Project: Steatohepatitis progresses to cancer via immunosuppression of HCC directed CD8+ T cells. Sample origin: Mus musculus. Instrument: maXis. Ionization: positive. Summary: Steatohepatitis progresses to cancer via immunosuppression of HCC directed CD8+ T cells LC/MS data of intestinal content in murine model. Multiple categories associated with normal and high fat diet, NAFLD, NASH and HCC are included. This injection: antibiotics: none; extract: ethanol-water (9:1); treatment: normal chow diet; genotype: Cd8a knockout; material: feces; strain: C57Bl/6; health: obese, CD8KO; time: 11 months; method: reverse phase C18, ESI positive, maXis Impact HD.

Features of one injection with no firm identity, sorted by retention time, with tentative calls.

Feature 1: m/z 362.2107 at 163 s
{"msms": [[84.0804, 0.15, "C5H10N+"], [86.0963, 1.00, "C5H12N+"], [102.0576, 0.16], [104.0523, 0.14], [116.0712, 0.29, "C5H10NO2+"], [120.0814, 0.59, "C8H10N+"], [129.1028, 0.22, "C6H13N2O+"], [132.1028, 0.22, "C6H14NO2+"], [136.0773, 0.18, "C8H10NO+"], [156.1064, 0.14], [159.0943, 0.15, "C10H11N2+"], [166.0893, 0.24], [171.1514, 0.23, "C9H19N2O+"], [199.1466, 0.56, "C10H19N2O2+"], [199.1802, 0.28, "C11H23N2O+"], [201.1255, 0.81, "C9H17N2O3+"], [202.1310, 0.13], [203.1259, 0.26], [215.1383, 0.41, "C10H19N2O3+"], [217.1410, 0.18], [219.1523, 0.29, "C13H19N2O+"], [229.1202, 1.00, "C10H17N2O4+"], [230.1322, 0.15, "C13H16N3O+"], [231.1167, 0.43], [232.1490, 0.12], [245.1295, 0.14, "C14H17N2O2+"], [247.1278, 0.30], [263.1412, 0.13, "C14H19N2O3+"], [265.1534, 0.19, "C14H21N2O3+"], [271.0969, 0.14], [342.2126, 0.15], [345.2226, 0.22], [350.7266, 0.13], [360.1511, 0.12], [360.2155, 0.59], [362.2081, 0.72, "precursor"]]}
Call: C19H28N3O4+; most likely C19H27N3O4 as [M+H]+. No structure assigned. This scan alone may not settle the call.

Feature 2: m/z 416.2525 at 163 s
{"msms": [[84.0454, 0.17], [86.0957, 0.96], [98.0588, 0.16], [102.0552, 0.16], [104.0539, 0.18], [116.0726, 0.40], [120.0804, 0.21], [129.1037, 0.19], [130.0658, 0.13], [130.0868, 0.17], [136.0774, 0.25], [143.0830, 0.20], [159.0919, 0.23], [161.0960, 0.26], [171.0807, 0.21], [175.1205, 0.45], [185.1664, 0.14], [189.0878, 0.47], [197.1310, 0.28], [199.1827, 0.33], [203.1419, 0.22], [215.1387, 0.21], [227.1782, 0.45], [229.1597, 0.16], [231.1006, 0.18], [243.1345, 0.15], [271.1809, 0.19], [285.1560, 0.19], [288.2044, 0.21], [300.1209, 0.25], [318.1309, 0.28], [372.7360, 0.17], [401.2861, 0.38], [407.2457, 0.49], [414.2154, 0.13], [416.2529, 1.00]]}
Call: Low-mass fragments fit 116.0726 C5H10NO2+, 102.0552 C4H8NO2+, 86.0957 C5H12N+, 84.0454 C4H6NO+.

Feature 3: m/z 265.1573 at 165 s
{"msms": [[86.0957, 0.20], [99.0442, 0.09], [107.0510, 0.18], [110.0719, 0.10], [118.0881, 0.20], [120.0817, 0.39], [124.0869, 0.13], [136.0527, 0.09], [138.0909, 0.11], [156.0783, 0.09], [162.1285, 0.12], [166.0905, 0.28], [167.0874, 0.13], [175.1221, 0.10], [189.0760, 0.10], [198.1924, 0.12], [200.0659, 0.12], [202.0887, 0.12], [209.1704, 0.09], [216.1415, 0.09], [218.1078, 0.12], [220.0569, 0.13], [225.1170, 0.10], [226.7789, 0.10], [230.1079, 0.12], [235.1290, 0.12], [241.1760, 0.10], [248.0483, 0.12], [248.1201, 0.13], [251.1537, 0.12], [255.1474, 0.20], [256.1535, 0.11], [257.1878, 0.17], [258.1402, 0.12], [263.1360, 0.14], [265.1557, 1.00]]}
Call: Best ion formula, uncertain: C14H21N2O3+. This scan alone may not settle the call.

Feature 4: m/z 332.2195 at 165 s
{"msms": [[86.0961, 0.83, "C5H12N+"], [114.0678, 0.09, "C4H8N3O+"], [120.0820, 0.31, "C8H10N+"], [129.1029, 0.25, "C6H13N2O+"], [132.1030, 0.23, "C6H14NO2+"], [136.0786, 0.10], [141.0987, 0.08], [143.1198, 0.11, "C7H15N2O+"], [144.1013, 0.08, "C7H14NO2+"], [147.1125, 0.14, "C6H15N2O2+"], [151.1006, 0.09], [159.0936, 0.11, "C10H11N2+"], [170.0802, 0.11, "C8H12NO3+"], [173.1292, 1.00, "C8H17N2O2+"], [174.1309, 0.08], [189.1092, 0.09], [190.0844, 0.08, "C6H12N3O4+"], [195.1136, 0.08], [198.0827, 0.08], [201.1247, 0.84, "C9H17N2O3+"], [202.1270, 0.18], [205.0976, 0.11], [217.0821, 0.09, "C8H13N2O5+"], [217.1438, 0.10, "C11H21O4+"], [219.1376, 0.08], [245.0968, 0.10], [245.1268, 0.10], [255.1585, 0.08, "C14H23O4+"], [273.1367, 0.09], [291.1493, 0.17], [298.1511, 0.10], [302.1280, 0.11], [315.2088, 0.08], [323.1376, 0.08], [323.6834, 0.08], [330.2036, 0.20]]}
Call: Best ion formula, uncertain: C15H30N3O5+.
Chance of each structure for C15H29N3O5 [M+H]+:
Ser-Leu-Leu, CC(C)CC(NC(=O)C(CC(C)C)NC(=O)C(N)CO)C(=O)O, p=14%
Ser-Ile-Ile, CCC(C)C(NC(=O)C(NC(=O)C(N)CO)C(C)CC)C(=O)O, p=14%
Ser-Ile-Leu, CCC(C)C(NC(=O)C(N)CO)C(=O)NC(CC(C)C)C(=O)O, p=11%
Ile-Ser-Ile, CCC(C)C(N)C(=O)NC(CO)C(=O)NC(C(=O)O)C(C)CC, p=6%
Ser-Leu-Ile, CCC(C)C(NC(=O)C(CC(C)C)NC(=O)C(N)CO)C(=O)O, p=6%
none of these, p=49%

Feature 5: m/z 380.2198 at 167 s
{"msms": [[84.0442, 0.11, "C4H6NO+"], [86.0959, 0.42, "C5H12N+"], [101.0717, 0.12, "C4H9N2O+"], [104.0540, 0.40], [105.0517, 0.08], [120.0807, 0.41, "C8H10N+"], [123.0438, 0.35, "C7H7O2+"], [129.0681, 0.08, "C5H9N2O2+"], [129.1036, 0.14, "C6H13N2O+"], [130.0923, 0.12], [132.1030, 0.10, "C6H14NO2+"], [136.0776, 0.23, "C8H10NO+"], [143.1203, 0.13, "C7H15N2O+"], [147.1147, 0.12, "C6H15N2O2+"], [149.0751, 0.13], [166.0874, 0.11, "C9H12NO2+"], [169.1337, 0.14, "C9H17N2O+"], [173.0919, 0.08, "C7H13N2O3+"], [183.1170, 0.09, "C14H15+"], [185.1329, 0.08, "C14H17+"], [187.1165, 0.09], [187.1461, 1.00, "C9H19N2O2+"], [201.1266, 0.11], [214.1560, 0.09, "C10H20N3O2+"], [215.1402, 0.84, "C10H19N2O3+"], [246.1805, 0.08, "C11H24N3O3+"], [253.1647, 0.08], [260.1065, 0.17], [272.1747, 0.13], [360.2020, 0.09], [361.0767, 0.11], [374.7097, 0.25], [378.1054, 0.18], [378.1759, 0.09], [378.2099, 0.17], [380.2190, 0.32, "precursor"]]}
Call: C19H30N3O5+; most likely C19H29N3O5 as [M+H]+. No structure assigned. This scan alone may not settle the call.
Chance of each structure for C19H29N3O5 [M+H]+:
Thr-Leu-Phe, CC(C)CC(NC(=O)C(N)C(C)O)C(=O)NC(Cc1ccccc1)C(=O)O, p=16%
Thr-Ile-Phe, CCC(C)C(NC(=O)C(N)C(C)O)C(=O)NC(Cc1ccccc1)C(=O)O, p=15%
Leu-Thr-Phe, CC(C)CC(N)C(=O)NC(C(=O)NC(Cc1ccccc1)C(=O)O)C(C)O, p=3%
none of these, p=66%

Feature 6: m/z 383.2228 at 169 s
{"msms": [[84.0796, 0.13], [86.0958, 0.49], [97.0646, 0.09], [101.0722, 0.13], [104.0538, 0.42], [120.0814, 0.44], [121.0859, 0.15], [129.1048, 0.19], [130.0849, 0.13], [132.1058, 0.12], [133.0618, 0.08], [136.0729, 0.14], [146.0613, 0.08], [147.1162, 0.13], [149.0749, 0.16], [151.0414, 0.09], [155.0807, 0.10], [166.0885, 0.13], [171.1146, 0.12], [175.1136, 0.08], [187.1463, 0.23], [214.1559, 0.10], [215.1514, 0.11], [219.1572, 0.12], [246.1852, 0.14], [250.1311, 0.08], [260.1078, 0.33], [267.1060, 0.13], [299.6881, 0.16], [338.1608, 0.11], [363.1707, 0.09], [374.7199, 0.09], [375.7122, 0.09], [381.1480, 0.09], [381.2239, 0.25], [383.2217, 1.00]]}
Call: Low-mass fragments fit 129.1048 C6H13N2O+, 101.0722 C4H9N2O+, 86.0958 C5H12N+, 84.0796 C5H10N+.

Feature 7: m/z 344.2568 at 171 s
{"msms": [[86.0960, 0.35, "C5H12N+"], [120.0820, 0.08, "C8H10N+"], [185.1673, 0.54, "C10H21N2O+"], [186.1694, 0.08], [199.1819, 0.12, "C11H23N2O+"], [213.1630, 1.00], [214.1673, 0.17], [227.1779, 0.26, "C12H23N2O2+"], [228.1794, 0.04], [231.1718, 0.10, "C11H23N2O3+"], [245.1877, 0.13, "C12H25N2O3+"], [342.2024, 0.06], [342.2428, 0.11], [344.2565, 0.37, "precursor"]]}
Call: Tentatively Ile-Val-Leu, CCC(C)C(N)C(=O)NC(C(=O)NC(CC(C)C)C(=O)O)C(C)C or a related isomer (C17H33N3O4, [M+H]+).

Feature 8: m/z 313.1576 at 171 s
{"msms": [[84.0797, 0.11, "C5H10N+"], [85.0719, 0.04], [86.0972, 0.25, "C5H12N+"], [97.1010, 0.05, "C7H13+"], [103.0547, 0.07, "C8H7+"], [110.0724, 0.06], [120.0814, 1.00, "C8H10N+"], [121.0862, 0.12], [126.1001, 0.06], [130.0855, 0.05, "C6H12NO2+"], [132.1037, 0.08, "C6H14NO2+"], [135.0904, 0.04], [136.0770, 0.05, "C8H10NO+"], [143.1192, 0.05, "C7H15N2O+"], [157.1382, 0.05], [159.0981, 0.05], [166.0896, 0.14], [167.0948, 0.06], [173.1286, 0.05], [176.0836, 0.07], [189.0750, 0.05], [221.1109, 0.06, "C15H13N2+"], [229.1578, 0.05, "C16H21O+"], [233.1693, 0.05], [261.1528, 0.04], [265.2538, 0.07], [267.1112, 0.12, "C16H15N2O2+"], [294.1985, 0.05], [299.0972, 0.06], [303.1099, 0.05], [307.8625, 0.04], [311.1844, 0.05], [311.2184, 0.04], [311.3025, 0.12]]}
Call: C18H21N2O3+; most likely C18H20N2O3 as [M+H]+. No structure assigned. Likely class: Carboxylic acids and derivatives.
Chance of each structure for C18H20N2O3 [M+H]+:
Phe-Phe, NC(Cc1ccccc1)C(=O)NC(Cc1ccccc1)C(=O)O, p=35%
Cc1ccc(NC(=O)NC(Cc2ccccc2)C(=O)O)cc1C, p=3%
none of these, p=62%
